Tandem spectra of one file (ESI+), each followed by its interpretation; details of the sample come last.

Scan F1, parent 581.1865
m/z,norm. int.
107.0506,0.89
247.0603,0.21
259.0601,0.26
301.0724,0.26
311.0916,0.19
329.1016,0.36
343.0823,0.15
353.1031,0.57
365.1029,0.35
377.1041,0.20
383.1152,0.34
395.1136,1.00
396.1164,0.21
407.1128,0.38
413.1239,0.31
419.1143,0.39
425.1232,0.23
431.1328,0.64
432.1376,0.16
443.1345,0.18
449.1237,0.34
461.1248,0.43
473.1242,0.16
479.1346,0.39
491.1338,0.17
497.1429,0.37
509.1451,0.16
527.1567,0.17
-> C27H33O14+; most likely C27H32O14 as [M+H]+. No structure assigned. RT 3.6 min.
Structure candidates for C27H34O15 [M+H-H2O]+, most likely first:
- Phloretin + C-Hex, C-Hex, O=C(CCc1ccc(O)cc1)c1c(O)c(C2OC(CO)C(O)C(O)C2O)c(O)c(C2OC(CO)C(O)C(O)C2O)c1O 10%
- not listed 90%
Annotated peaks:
- 107.0506: C7H7O+
- 247.0603: C13H11O5+
- 259.0601: C14H11O5+
- 301.0724: C16H13O6+
- 311.0916: C18H15O5+
- 329.1016: C18H17O6+
- 343.0823: C18H15O7+
- 353.1031: C20H17O6+
- 383.1152: C21H19O7+
- 413.1239: C22H21O8+
- 419.1143: C24H19O7+
- 443.1345: C23H23O9+
- 449.1237: C25H21O8+
- 461.1248: C26H21O8+
- 479.1346: C26H23O9+
- 491.1338: C27H23O9+
- 509.1451: C27H25O10+
- 527.1567: C27H27O11+

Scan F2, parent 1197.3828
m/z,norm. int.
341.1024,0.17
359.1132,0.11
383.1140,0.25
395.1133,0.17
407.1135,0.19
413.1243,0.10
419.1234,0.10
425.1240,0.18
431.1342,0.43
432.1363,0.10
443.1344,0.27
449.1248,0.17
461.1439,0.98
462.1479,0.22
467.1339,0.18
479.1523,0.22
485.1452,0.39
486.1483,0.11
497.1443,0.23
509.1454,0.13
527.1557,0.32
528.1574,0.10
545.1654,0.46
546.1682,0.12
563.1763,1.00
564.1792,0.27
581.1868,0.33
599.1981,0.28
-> The ion is C54H69O30+. Class: Linear 1,3-diarylpropanoids. RT 3.8 min.
Annotated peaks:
- 341.1024: C19H17O6+
- 359.1132: C19H19O7+
- 383.1140: C21H19O7+
- 395.1133: C22H19O7+
- 407.1135: C23H19O7+
- 413.1243: C22H21O8+
- 419.1234: C17H23O12+
- 425.1240: C23H21O8+
- 431.1342: C22H23O9+
- 443.1344: C23H23O9+
- 449.1248: C25H21O8+
- 479.1523: C30H23O6+
- 485.1452: C25H25O10+
- 509.1454: C27H25O10+

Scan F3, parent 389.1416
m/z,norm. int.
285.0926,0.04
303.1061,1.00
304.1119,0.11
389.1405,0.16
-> C15H26NaO10+; most likely C15H26O10 as [M+Na]+. No structure assigned. A better scan would help confirm this. RT 3.0 min.
Annotated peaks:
- 303.1061: C11H20NaO8+
- 389.1405: precursor

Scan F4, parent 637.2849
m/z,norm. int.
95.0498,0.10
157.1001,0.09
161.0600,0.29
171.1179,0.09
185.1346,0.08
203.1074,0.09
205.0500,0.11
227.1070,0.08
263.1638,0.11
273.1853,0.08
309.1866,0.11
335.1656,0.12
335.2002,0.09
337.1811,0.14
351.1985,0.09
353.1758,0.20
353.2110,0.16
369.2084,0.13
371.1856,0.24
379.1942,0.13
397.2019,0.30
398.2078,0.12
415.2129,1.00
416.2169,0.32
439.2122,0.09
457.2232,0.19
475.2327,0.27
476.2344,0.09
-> Precursor loses C6H10O5 to 475.2327, C6H12O6 to 457.2232. By mass alone: 171.1179 C13H15+. Formula candidates: C30H46NaO13+, score 0.08. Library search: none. RT 5.0 min.

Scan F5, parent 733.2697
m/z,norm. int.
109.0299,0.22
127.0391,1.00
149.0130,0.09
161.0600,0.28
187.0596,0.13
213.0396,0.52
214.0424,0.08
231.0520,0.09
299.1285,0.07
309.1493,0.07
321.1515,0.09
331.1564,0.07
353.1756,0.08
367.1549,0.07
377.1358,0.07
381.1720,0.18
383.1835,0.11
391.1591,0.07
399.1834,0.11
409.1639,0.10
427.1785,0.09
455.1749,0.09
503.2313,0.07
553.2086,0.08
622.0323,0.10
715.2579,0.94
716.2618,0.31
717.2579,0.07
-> Tentative composition C36H45O16+. RT 5.3 min.
Annotated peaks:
- 109.0299: C6H5O2+
- 127.0391: C6H7O3+
- 161.0600: C10H9O2+
- 213.0396: C9H9O6+
- 231.0520: C9H11O7+
- 299.1285: C18H19O4+
- 309.1493: C20H21O3+
- 321.1515: C21H21O3+
- 331.1564: C19H23O5+
- 353.1756: C22H25O4+
- 367.1549: C22H23O5+
- 377.1358: C30H17+
- 381.1720: C23H25O5+
- 383.1835: C30H23+
- 391.1591: C24H23O5+
- 399.1834: C23H27O6+
- 427.1785: C24H27O7+
- 455.1749: C25H27O8+
- 503.2313: C27H35O9+
- 553.2086: C30H33O10+

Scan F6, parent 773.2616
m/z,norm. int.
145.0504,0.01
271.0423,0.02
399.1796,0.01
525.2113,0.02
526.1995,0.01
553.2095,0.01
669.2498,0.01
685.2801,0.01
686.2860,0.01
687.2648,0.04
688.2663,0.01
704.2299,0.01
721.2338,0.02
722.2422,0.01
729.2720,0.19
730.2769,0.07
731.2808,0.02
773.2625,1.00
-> Precursor loses CO2 to 729.2720, C3H2O3 to 687.2648. Formula: undetermined. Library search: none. RT 5.4 min.

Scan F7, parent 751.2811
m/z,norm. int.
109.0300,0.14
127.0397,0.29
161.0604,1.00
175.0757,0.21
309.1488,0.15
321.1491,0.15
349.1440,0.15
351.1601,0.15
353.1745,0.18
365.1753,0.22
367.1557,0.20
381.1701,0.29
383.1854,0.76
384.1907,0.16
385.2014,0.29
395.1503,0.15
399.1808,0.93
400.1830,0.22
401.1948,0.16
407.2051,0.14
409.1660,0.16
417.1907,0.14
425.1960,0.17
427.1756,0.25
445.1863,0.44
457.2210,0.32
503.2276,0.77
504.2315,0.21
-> Tentative composition C36H47O17+. RT 5.3 min.
Annotated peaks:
- 109.0300: C6H5O2+
- 127.0397: C6H7O3+
- 161.0604: C10H9O2+
- 175.0757: C11H11O2+
- 309.1488: C20H21O3+
- 321.1491: C21H21O3+
- 349.1440: C22H21O4+
- 351.1601: C22H23O4+
- 353.1745: C22H25O4+
- 365.1753: C23H25O4+
- 367.1557: C22H23O5+
- 381.1701: C23H25O5+
- 383.1854: C23H27O5+
- 385.2014: C23H29O5+
- 395.1503: C23H23O6+
- 399.1808: C23H27O6+
- 401.1948: C30H25O+
- 407.2051: C29H27O2+
- 409.1660: C24H25O6+
- 417.1907: C23H29O7+
- 425.1960: C25H29O6+
- 427.1756: C24H27O7+
- 445.1863: C24H29O8+
- 503.2276: C27H35O9+

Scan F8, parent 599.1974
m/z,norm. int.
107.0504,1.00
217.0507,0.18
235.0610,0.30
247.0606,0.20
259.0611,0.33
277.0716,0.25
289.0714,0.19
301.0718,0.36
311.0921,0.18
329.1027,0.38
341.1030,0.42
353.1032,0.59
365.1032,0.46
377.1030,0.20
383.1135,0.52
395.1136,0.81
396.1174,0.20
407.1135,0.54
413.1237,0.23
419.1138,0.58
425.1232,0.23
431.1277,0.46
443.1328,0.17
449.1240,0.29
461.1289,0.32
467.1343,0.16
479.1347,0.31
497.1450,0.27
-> Likely Phloretin + C-Hex, C-Hex, O=C(CCc1ccc(O)cc1)c1c(O)c(C2OC(CO)C(O)C(O)C2O)c(O)c(C2OC(CO)C(O)C(O)C2O)c1O (C27H34O15, [M+H]+). Class: Linear 1,3-diarylpropanoids. RT 3.8 min.
Structure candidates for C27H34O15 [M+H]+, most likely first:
- Phloretin + C-Hex, C-Hex, O=C(CCc1ccc(O)cc1)c1c(O)c(C2OC(CO)C(O)C(O)C2O)c(O)c(C2OC(CO)C(O)C(O)C2O)c1O 76%
- O=C(CCc1cc(C2OC(CO)C(O)C(O)C2O)c(O)c(C2OC(CO)C(O)C(O)C2O)c1)c1c(O)cc(O)cc1O 4%
- not listed 20%
Annotated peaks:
- 107.0504: C7H7O+ hydroxybenzyl
- 217.0507: C12H9O4+
- 235.0610: C12H11O5+
- 247.0606: C13H11O5+
- 259.0611: C14H11O5+
- 277.0716: C14H13O6+
- 289.0714: C15H13O6+
- 301.0718: C16H13O6+
- 311.0921: C18H15O5+
- 329.1027: C18H17O6+
- 341.1030: C19H17O6+
- 419.1138: C24H19O7+
- 449.1240: C25H21O8+
- 461.1289: C19H25O13+
- 467.1343: C25H23O9+
- 479.1347: C26H23O9+
- 497.1450: C26H25O10+

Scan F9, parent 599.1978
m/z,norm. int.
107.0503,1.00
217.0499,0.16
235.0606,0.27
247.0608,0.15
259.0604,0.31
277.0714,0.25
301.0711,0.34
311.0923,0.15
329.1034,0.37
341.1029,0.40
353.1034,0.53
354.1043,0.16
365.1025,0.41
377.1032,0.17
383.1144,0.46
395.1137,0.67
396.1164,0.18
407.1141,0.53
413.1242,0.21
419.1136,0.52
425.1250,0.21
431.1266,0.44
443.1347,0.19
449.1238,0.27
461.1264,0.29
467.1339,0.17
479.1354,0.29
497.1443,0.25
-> Likely Phloretin + C-Hex, C-Hex, O=C(CCc1ccc(O)cc1)c1c(O)c(C2OC(CO)C(O)C(O)C2O)c(O)c(C2OC(CO)C(O)C(O)C2O)c1O (C27H34O15, [M+H]+). Class: Linear 1,3-diarylpropanoids. RT 3.5 min.
Structure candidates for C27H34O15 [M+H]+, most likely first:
- Phloretin + C-Hex, C-Hex, O=C(CCc1ccc(O)cc1)c1c(O)c(C2OC(CO)C(O)C(O)C2O)c(O)c(C2OC(CO)C(O)C(O)C2O)c1O 76%
- O=C(CCc1cc(C2OC(CO)C(O)C(O)C2O)c(O)c(C2OC(CO)C(O)C(O)C2O)c1)c1c(O)cc(O)cc1O 4%
- not listed 20%
Annotated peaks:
- 107.0503: C7H7O+ hydroxybenzyl
- 217.0499: C12H9O4+
- 235.0606: C12H11O5+
- 247.0608: C13H11O5+
- 259.0604: C14H11O5+
- 277.0714: C14H13O6+
- 301.0711: C16H13O6+
- 311.0923: C18H15O5+
- 329.1034: C18H17O6+
- 341.1029: C19H17O6+
- 419.1136: C24H19O7+
- 449.1238: C25H21O8+
- 467.1339: C25H23O9+
- 479.1354: C26H23O9+
- 497.1443: C26H25O10+

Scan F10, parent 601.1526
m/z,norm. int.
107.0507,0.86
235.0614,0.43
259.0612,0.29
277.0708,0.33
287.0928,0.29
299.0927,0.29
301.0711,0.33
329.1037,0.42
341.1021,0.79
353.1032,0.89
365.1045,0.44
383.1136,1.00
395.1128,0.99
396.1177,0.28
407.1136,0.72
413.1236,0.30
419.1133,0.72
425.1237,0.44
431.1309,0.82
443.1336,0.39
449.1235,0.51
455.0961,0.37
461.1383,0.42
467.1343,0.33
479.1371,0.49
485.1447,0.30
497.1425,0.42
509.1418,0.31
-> Vitexin-2''-O-rhamnoside, CC1OC(OC2C(c3c(O)cc(O)c4c(=O)cc(-c5ccc(O)cc5)oc34)OC(CO)C(O)C2O)C(O)C(O)C1O or a close isomer (C27H30O14, [M+Na]+). Class: Flavonoids. A better scan would help confirm this. RT 3.7 min.
Structure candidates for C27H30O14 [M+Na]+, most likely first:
- Vitexin-2''-O-rhamnoside, CC1OC(OC2C(c3c(O)cc(O)c4c(=O)cc(-c5ccc(O)cc5)oc34)OC(CO)C(O)C2O)C(O)C(O)C1O 29%
- not listed 71%
Annotated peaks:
- 107.0507: C7H7O+
- 235.0614: C12H11O5+
- 425.1237: C21H22NaO8+
- 431.1309: C20H24NaO9+
- 455.0961: C21H20NaO10+
- 497.1425: C24H26NaO10+
- 509.1418: C25H26NaO10+

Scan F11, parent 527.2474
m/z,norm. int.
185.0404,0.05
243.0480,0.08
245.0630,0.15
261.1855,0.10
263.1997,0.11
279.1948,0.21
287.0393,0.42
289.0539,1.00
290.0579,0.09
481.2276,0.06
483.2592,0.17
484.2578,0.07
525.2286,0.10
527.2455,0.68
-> C24H40NaO11+; most likely C24H40O11 as [M+Na]+. No structure assigned. RT 4.4 min.
Annotated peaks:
- 243.0480: C8H12NaO7+
- 263.1997: C15H28NaO2+
- 279.1948: C15H28NaO3+
- 287.0393: C9H12NaO9+
- 289.0539: C9H14NaO9+
- 483.2592: C23H40NaO9+
- 527.2455: precursor

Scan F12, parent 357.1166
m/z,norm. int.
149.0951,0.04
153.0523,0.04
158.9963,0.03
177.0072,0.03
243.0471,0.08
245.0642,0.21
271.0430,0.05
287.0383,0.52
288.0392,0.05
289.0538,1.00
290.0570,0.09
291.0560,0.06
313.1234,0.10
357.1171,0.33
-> C14H22NaO9+; most likely C14H22O9 as [M+Na]+. No structure assigned. RT 3.1 min.
Structure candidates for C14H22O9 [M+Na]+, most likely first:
- C=CC(C)(C)OC1OC(COC(=O)CC(=O)O)C(O)C(O)C1O (in silico) 9%
- CC(C)=CCOC1OC(COC(=O)CC(=O)O)C(O)C(O)C1O (in silico) 3%
- not listed 88%
Annotated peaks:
- 153.0523: C6H10NaO3+
- 245.0642: C8H14NaO7+
- 271.0430: C9H12NaO8+
- 287.0383: C9H12NaO9+
- 289.0538: C9H14NaO9+
- 357.1171: precursor

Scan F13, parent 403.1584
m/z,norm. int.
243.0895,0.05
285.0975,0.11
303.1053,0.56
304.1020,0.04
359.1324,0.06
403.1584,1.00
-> Tentative composition C16H28NaO10+. RT 3.5 min.
Annotated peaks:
- 243.0895: C11H15O6+
- 303.1053: C11H20NaO8+
- 359.1324: C14H24NaO9+
- 403.1584: precursor

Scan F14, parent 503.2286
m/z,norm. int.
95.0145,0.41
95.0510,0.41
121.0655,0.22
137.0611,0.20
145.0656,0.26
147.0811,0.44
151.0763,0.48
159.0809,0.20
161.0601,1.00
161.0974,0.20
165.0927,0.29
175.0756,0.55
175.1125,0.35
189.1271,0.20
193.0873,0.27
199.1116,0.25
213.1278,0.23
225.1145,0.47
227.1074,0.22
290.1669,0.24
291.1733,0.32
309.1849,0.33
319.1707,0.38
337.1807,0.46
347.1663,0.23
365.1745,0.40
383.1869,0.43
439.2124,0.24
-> C27H35O9+; most likely C27H34O9 as [M+H]+. No structure assigned. RT 4.0 min.
Annotated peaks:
- 95.0145: C5H3O2+
- 121.0655: C8H9O+
- 137.0611: C8H9O2+
- 145.0656: C10H9O+
- 147.0811: C10H11O+
- 151.0763: C9H11O2+
- 159.0809: C11H11O+
- 161.0601: C10H9O2+
- 161.0974: C11H13O+
- 165.0927: C10H13O2+
- 175.0756: C11H11O2+
- 175.1125: C12H15O+
- 193.0873: C11H13O3+
- 199.1116: C14H15O+
- 213.1278: C15H17O+
- 225.1145: C12H17O4+
- 227.1074: C15H15O2+
- 290.1669: C21H22O+•
- 309.1849: C21H25O2+
- 319.1707: C22H23O2+
- 337.1807: C22H25O3+
- 365.1745: C23H25O4+
- 383.1869: C23H27O5+
- 439.2124: C26H31O6+

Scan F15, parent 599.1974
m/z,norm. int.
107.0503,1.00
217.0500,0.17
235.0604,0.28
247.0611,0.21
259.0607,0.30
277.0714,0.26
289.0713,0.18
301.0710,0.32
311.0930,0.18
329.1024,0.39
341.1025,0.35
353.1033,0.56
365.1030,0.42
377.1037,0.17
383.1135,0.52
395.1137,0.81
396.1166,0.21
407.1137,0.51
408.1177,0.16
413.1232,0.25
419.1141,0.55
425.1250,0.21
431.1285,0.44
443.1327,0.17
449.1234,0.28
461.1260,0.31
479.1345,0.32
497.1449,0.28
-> Likely Phloretin + C-Hex, C-Hex, O=C(CCc1ccc(O)cc1)c1c(O)c(C2OC(CO)C(O)C(O)C2O)c(O)c(C2OC(CO)C(O)C(O)C2O)c1O (C27H34O15, [M+H]+). Class: Linear 1,3-diarylpropanoids. RT 3.6 min.
Structure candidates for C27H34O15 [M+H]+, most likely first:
- Phloretin + C-Hex, C-Hex, O=C(CCc1ccc(O)cc1)c1c(O)c(C2OC(CO)C(O)C(O)C2O)c(O)c(C2OC(CO)C(O)C(O)C2O)c1O 76%
- O=C(CCc1cc(C2OC(CO)C(O)C(O)C2O)c(O)c(C2OC(CO)C(O)C(O)C2O)c1)c1c(O)cc(O)cc1O 4%
- not listed 20%
Annotated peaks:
- 107.0503: C7H7O+ hydroxybenzyl
- 217.0500: C12H9O4+
- 235.0604: C12H11O5+
- 247.0611: C13H11O5+
- 259.0607: C14H11O5+
- 277.0714: C14H13O6+
- 289.0713: C15H13O6+
- 301.0710: C16H13O6+
- 311.0930: C18H15O5+
- 329.1024: C18H17O6+
- 341.1025: C19H17O6+
- 419.1141: C24H19O7+
- 449.1234: C25H21O8+
- 479.1345: C26H23O9+
- 497.1449: C26H25O10+

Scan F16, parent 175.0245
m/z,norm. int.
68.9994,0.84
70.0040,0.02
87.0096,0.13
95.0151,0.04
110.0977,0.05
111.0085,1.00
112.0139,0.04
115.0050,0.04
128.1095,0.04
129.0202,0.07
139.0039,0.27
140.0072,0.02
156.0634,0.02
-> The ion is C6H7O6+. A better scan would help confirm this. RT 0.3 min.
Structure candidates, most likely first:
- Citric acid, O=C(O)CC(O)(CC(=O)O)C(=O)O as [M+H-H2O]+ 30%
- 3,4-dihydroxyhexa-2,4-dienedioic acid, O=C(O)C=C(O)C(O)=CC(=O)O as [M+H]+ 19%
- Aconitic acid, O=C(O)C=C(CC(=O)O)C(=O)O as [M+H]+ 8%
- 2,4-dioxohexanedioic acid, O=C(O)CC(=O)CC(=O)C(=O)O as [M+H]+ (in silico) 3%
- not listed 40%
Annotated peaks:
- 111.0085: C5H3O3+
- 129.0202: C5H5O4+

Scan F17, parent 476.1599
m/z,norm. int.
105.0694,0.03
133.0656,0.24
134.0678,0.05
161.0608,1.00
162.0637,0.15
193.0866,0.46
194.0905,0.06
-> Tentative composition C20H30NO10S+. RT 1.6 min.
Annotated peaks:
- 133.0656: C9H9O+
- 161.0608: C10H9O2+
- 193.0866: C11H13O3+

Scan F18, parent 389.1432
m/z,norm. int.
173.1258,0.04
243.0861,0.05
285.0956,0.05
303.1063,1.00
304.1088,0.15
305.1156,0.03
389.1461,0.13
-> C15H26NaO10+; most likely C15H26O10 as [M+Na]+. No structure assigned. RT 3.0 min.
Annotated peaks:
- 243.0861: C9H16NaO6+
- 285.0956: C11H18NaO7+
- 303.1063: C11H20NaO8+
- 389.1461: precursor

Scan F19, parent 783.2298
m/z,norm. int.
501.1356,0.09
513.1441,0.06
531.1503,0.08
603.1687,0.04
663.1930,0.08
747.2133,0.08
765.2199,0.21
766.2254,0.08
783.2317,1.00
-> C33H44NaO20+; most likely C33H44O20 as [M+Na]+. No structure assigned. This ion alone may not settle the call. RT 3.6 min.
Annotated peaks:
- 501.1356: C14H29O19+
- 513.1441: C17H30NaO16+
- 603.1687: C27H32NaO14+
- 783.2317: precursor

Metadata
Source given for the study: food metagenome
Instrument: maXis
Study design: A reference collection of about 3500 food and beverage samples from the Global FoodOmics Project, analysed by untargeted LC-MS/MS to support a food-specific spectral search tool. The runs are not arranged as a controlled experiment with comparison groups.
Extract: ethanol
Method: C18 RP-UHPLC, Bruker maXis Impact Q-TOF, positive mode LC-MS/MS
Material: food and beverage
Data set: Global Foodomics dataset 3500
MassIVE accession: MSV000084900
